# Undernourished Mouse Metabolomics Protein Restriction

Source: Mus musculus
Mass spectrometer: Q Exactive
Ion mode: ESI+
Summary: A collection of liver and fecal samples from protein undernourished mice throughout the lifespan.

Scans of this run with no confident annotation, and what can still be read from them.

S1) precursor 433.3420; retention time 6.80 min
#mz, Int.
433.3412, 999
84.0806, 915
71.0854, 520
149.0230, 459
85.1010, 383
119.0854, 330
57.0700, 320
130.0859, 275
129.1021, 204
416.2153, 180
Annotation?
Ion C26H45N2O3+, likely [M+H]+ of C26H44N2O3; structure open.
Annotated peaks: 57.0700 C4H9+; 71.0854 C5H11+; 84.0806 C5H10N+; 85.1010 C6H13+; 119.0854 C9H11+; 129.1021 C6H13N2O+; 130.0859 C6H12NO2+; 149.0230 C8H5O3+; 433.3412 C26H45N2O3+ (precursor)

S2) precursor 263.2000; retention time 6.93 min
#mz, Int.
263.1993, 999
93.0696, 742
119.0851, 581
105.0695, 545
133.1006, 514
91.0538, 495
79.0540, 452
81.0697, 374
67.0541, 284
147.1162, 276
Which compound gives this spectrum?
A weak lead: FA 17:3;O, C17H28O3, [M+H-H2O]+.
Annotated peaks: 67.0541 C5H7+ loss of C12H20O2; 79.0540 C6H7+ loss of C11H20O2; 81.0697 C6H9+ loss of C11H18O2; 91.0538 C7H7+ loss of C10H20O2; 93.0696 C7H9+ loss of C10H18O2; 105.0695 C8H9+ loss of C9H18O2; 119.0851 C9H11+ loss of C8H16O2; 133.1006 C10H13+ loss of C7H14O2; 147.1162 C11H15+ loss of C6H12O2; 263.1993 C17H27O2+ (precursor)

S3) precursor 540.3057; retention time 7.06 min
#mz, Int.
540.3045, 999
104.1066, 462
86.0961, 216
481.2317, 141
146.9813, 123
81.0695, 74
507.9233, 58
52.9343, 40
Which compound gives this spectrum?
Ion C26H48NNaO7P+, likely [M+Na]+ of C26H48NO7P; structure open. Likely class: Glycerophospholipids. A better scan would help confirm this.
Annotated peaks: 81.0695 C6H9+; 86.0961 C5H12N+; 104.1066 C5H14NO+; 146.9813 C2H5NaO4P+; 481.2317 C23H39NaO7P+ loss of C3H9N; 540.3045 C26H48NNaO7P+ (precursor)

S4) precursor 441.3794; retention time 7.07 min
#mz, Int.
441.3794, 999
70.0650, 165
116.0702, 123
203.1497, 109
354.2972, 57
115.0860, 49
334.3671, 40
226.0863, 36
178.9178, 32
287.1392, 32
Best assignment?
Ion C24H49N4O3+, likely [M+H]+ of C24H48N4O3; structure open. Likely class: Carboxylic acids and derivatives.
Ranked candidates for C24H48N4O3 [M+H]+: CCCCCCCCCCCCCCCC(=O)NC(CCCN=C(N)N)C(=O)OCC: 0.09; CCCCCCCCCCCCCCCC(=O)NC(CCCN=C(N)N(C)C)C(=O)O (in silico): 0.03; something else: 0.88
Annotated peaks: 70.0650 C4H8N+; 115.0860 C5H11N2O+; 116.0702 C5H10NO2+; 203.1497 C8H19N4O2+; 441.3794 C24H49N4O3+ (precursor)

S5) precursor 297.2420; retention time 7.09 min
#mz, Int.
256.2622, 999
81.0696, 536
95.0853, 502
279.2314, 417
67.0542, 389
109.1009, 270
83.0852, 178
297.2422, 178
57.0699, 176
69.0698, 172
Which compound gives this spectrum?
Ion formula C18H33O3+; adduct and structure open.
Annotated peaks: 57.0699 C4H9+; 67.0542 C5H7+; 69.0698 C5H9+; 81.0696 C6H9+; 83.0852 C6H11+; 95.0853 C7H11+; 109.1009 C8H13+ loss of C10H20O3; 279.2314 C18H31O2+ loss of H2O; 297.2422 C18H33O3+ (precursor)

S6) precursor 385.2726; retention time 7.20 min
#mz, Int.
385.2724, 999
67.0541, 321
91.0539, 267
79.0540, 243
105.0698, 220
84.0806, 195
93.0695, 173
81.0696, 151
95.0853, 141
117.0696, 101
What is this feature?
By mass alone: 117.0696 C9H9+, 105.0698 C8H9+, 95.0853 C7H11+, 93.0695 C7H9+, 91.0539 C7H7+, 84.0806 C5H10N+, 81.0696 C6H9+, 79.0540 C6H7+, 67.0541 C5H7+. Commonly read as 91.0539 (benzyl or tropylium), 84.0806 (lysine or pipecolate immonium), though other structures fit. No confident formula. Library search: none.

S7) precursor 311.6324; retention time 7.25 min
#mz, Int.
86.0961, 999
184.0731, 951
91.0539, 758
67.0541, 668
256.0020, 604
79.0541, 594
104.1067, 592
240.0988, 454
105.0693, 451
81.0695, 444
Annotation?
By mass alone: 105.0693 C8H9+, 104.1067 C5H14NO+, 91.0539 C7H7+, 86.0961 C5H12N+, 81.0695 C6H9+, 79.0541 C6H7+, 67.0541 C5H7+. Commonly read as 104.1067 (choline), 91.0539 (benzyl or tropylium), though other structures fit. No confident formula. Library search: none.

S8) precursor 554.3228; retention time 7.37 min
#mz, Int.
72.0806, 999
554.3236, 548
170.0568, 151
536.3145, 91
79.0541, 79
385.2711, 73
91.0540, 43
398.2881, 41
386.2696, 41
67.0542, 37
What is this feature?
Ion C29H49NO7P+, likely [M+H]+ of C29H48NO7P; structure open. A better scan would help confirm this.
Ranked candidates for C29H48NO7P [M+H]+: CCC=CCC=CCC=CCC=CCC=CCC=CCCC(=O)OCC(O)COP(=O)(O)OCCN(C)C (in silico): 0.09; CCC=CCC=CCC=CCC=CCC=CCC=CCCC(=O)OC(CO)COP(=O)(O)OCCN(C)C (in silico): 0.05; something else: 0.86
Annotated peaks: 72.0806 C4H10N+; 79.0541 C6H7+; 91.0540 C7H7+; 170.0568 C4H13NO4P+; 554.3236 C29H49NO7P+ (precursor)

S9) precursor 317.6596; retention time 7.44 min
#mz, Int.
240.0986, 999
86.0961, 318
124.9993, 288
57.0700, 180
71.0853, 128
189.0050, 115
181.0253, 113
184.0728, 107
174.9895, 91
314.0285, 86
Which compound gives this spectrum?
By mass alone: 86.0961 C5H12N+, 71.0853 C5H11+, 57.0700 C4H9+. No confident formula. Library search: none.

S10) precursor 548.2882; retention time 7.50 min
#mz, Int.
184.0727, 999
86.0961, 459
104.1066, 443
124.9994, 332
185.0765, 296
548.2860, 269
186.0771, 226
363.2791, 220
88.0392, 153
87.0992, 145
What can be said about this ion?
By mass alone: 104.1066 C5H14NO+, 88.0392 C3H6NO2+, 86.0961 C5H12N+. Commonly read as 104.1066 (choline), though other structures fit. No confident formula. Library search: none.

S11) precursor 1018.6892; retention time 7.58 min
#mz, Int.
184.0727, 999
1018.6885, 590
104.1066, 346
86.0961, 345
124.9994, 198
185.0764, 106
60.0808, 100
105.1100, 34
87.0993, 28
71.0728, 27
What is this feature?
By mass alone: 104.1066 C5H14NO+, 86.0961 C5H12N+, 60.0808 C3H10N+. Commonly read as 104.1066 (choline), though other structures fit. No confident formula. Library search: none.

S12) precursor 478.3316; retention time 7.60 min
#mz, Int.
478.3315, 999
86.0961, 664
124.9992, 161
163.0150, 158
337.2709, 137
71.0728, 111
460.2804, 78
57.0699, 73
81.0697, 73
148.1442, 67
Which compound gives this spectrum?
By mass alone: 148.1442 C6H18N3O+, 86.0961 C5H12N+, 81.0697 C6H9+, 57.0699 C4H9+. Commonly read as 86.0961 (leucine or isoleucine immonium), though other structures fit. No confident formula. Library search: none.

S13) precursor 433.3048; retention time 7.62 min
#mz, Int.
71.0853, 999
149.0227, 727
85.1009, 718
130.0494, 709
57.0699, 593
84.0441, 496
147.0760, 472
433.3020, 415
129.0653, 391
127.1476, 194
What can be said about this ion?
Ion C25H41N2O4+, likely [M+H]+ of C25H40N2O4; structure open. Likely class: Carboxylic acids and derivatives.
Annotated peaks: 57.0699 C4H9+; 71.0853 C5H11+; 84.0441 C4H6NO+; 85.1009 C6H13+; 127.1476 C9H19+; 129.0653 C5H9N2O2+; 130.0494 C5H8NO3+; 147.0760 C5H11N2O3+; 149.0227 C8H5O3+; 433.3020 C25H41N2O4+ (precursor)

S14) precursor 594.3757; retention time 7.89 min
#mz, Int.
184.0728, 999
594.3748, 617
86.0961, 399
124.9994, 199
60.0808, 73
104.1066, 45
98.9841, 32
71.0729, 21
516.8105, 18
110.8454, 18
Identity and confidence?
Probably PC 21:1;O, C29H57NO9P, as [M]+.
Annotated peaks: 60.0808 C3H10N+; 86.0961 C5H12N+; 104.1066 C5H14NO+; 124.9994 C2H6O4P+; 184.0728 C5H15NO4P+; 594.3748 C29H57NO9P+ (precursor)

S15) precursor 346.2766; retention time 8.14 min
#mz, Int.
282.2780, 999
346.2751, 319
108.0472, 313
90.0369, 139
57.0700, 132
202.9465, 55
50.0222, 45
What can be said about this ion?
Best ion formula, uncertain: C19H40NO2S+.
Annotated peaks: 57.0700 C4H9+; 90.0369 C3H8NS+; 108.0472 C3H10NOS+; 282.2780 C18H36NO+ loss of CH4OS; 346.2751 C19H40NO2S+ (precursor)

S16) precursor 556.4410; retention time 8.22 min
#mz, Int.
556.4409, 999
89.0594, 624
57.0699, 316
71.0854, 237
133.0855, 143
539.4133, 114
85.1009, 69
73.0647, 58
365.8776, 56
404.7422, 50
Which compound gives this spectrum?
[M+NH4]+ of C28H58O9; probably Octaethylene glycol monododecyl ether, CCCCCCCCCCCCOCCOCCOCCOCCOCCOCCOCCOCCO or a near isomer. Likely class: Organooxygen compounds.
Ranked candidates for C28H58O9 [M+NH4]+: Octaethylene glycol monododecyl ether, CCCCCCCCCCCCOCCOCCOCCOCCOCCOCCOCCOCCO: 0.71; something else: 0.29
Annotated peaks: 57.0699 C4H9+; 71.0854 C5H11+; 73.0647 C4H9O+; 85.1009 C6H13+; 89.0594 C4H9O2+; 133.0855 C6H13O3+; 539.4133 C28H59O9+ loss of NH3; 556.4409 C28H62NO9+ (precursor)

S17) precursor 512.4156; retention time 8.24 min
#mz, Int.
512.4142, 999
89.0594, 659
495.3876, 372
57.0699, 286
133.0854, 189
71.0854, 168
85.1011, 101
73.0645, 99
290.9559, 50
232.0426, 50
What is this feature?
[M+NH4]+ of C26H54O8; a weak lead is Dodecylheptaglycol, CCCCCCCCCCCCOCCOCCOCCOCCOCCOCCOCCO or something close to it. Likely class: Organooxygen compounds.
Ranked candidates for C26H54O8 [M+NH4]+: Dodecylheptaglycol, CCCCCCCCCCCCOCCOCCOCCOCCOCCOCCOCCO: 0.61; something else: 0.39
Annotated peaks: 57.0699 C4H9+; 71.0854 C5H11+; 73.0645 C4H9O+; 85.1011 C6H13+; 89.0594 C4H9O2+; 133.0854 C6H13O3+; 495.3876 C26H55O8+ loss of NH3; 512.4142 C26H58NO8+ (precursor)

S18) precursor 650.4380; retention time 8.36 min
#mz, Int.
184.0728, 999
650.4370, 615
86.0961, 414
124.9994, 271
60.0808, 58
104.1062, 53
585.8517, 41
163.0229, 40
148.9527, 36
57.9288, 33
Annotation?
Probably PC 25:1;O, C33H65NO9P, as [M]+.
Annotated peaks: 60.0808 C3H10N+; 86.0961 C5H12N+; 104.1062 C5H14NO+; 124.9994 C2H6O4P+; 184.0728 C5H15NO4P+; 650.4370 C33H65NO9P+ (precursor)

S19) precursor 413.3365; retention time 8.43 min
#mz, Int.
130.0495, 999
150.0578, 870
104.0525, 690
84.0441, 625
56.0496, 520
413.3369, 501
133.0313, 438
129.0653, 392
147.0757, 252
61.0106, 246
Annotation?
[M+H]+ of C23H44N2O4; probably N-Stearoyl glutamine, CCCCCCCCCCCCCCCCCC(=O)NC(CCC(N)=O)C(=O)O or a near isomer. Likely class: Carboxylic acids and derivatives.
Ranked candidates for C23H44N2O4 [M+H]+: N-Stearoyl glutamine, CCCCCCCCCCCCCCCCCC(=O)NC(CCC(N)=O)C(=O)O: 0.39; something else: 0.61
Annotated peaks: 56.0496 C3H6N+; 84.0441 C4H6NO+; 129.0653 C5H9N2O2+; 130.0495 C5H8NO3+; 147.0757 C5H11N2O3+; 413.3369 C23H45N2O4+ (precursor)

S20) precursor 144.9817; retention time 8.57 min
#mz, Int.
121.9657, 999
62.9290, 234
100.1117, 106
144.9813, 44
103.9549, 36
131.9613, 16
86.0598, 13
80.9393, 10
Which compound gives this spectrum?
Likely inorganic or metal-containing ion.

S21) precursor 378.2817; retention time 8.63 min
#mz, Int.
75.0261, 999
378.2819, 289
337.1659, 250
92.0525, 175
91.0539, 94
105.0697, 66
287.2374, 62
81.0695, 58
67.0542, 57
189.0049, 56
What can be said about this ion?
Best ion formula, uncertain: C23H40NOS+.
Ranked candidates for C23H39NOS [M+H]+: N-(3-sulfanylpropyl)icosa-5,8,11,14-tetraenamide, CCCCCC=CCC=CCC=CCC=CCCCC(=O)NCCCS: 0.28; something else: 0.72
Annotated peaks: 67.0542 C5H7+; 75.0261 C3H7S+; 81.0695 C6H9+; 91.0539 C7H7+; 92.0525 C3H10NS+; 105.0697 C8H9+; 378.2819 C23H40NOS+ (precursor)

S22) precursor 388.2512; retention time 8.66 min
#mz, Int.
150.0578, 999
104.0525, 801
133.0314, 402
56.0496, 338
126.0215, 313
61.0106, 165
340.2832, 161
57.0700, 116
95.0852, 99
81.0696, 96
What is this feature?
Best ion formula, uncertain: C20H38NO4S+.
Annotated peaks: 56.0496 C3H6N+; 57.0700 C4H9+; 61.0106 C2H5S+; 81.0696 C6H9+; 95.0852 C7H11+; 104.0525 C4H10NS+; 126.0215 C2H8NO3S+; 133.0314 C5H9O2S+; 150.0578 C5H12NO2S+; 340.2832 C20H38NO3+ loss of OS

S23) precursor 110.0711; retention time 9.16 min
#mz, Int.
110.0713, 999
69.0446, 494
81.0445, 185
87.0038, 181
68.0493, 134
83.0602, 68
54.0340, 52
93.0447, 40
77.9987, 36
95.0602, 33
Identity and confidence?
Mass differences fit HCN to 83.0602. By mass alone: 95.0602 C5H7N2+, 93.0447 C5H5N2+, 83.0602 C4H7N2+, 81.0445 C4H5N2+, 69.0446 C3H5N2+, 68.0493 C4H6N+, 54.0340 C3H4N+. No confident formula. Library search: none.

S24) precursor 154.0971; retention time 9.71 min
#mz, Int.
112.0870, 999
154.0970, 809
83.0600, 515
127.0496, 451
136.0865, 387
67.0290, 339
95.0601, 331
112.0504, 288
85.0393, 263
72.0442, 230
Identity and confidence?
Ion C7H12N3O+, likely [M+H]+ of C7H11N3O; structure open.
Ranked candidates for C7H11N3O [M+H]+: N-Acetylhistamine, CC(=O)NCCc1c[nH]cn1: 0.41; something else: 0.59
Annotated peaks: 67.0290 C3H3N2+ loss of C4H9NO; 72.0442 C3H6NO+ loss of C4H6N2; 83.0600 C4H7N2+ loss of C3H5NO; 85.0393 C3H5N2O+ loss of C4H7N; 95.0601 C5H7N2+ loss of C2H5NO; 112.0504 C4H6N3O+ loss of C3H6; 112.0870 C5H10N3+ loss of C2H2O; 136.0865 C7H10N3+ loss of H2O; 154.0970 C7H12N3O+ (precursor)
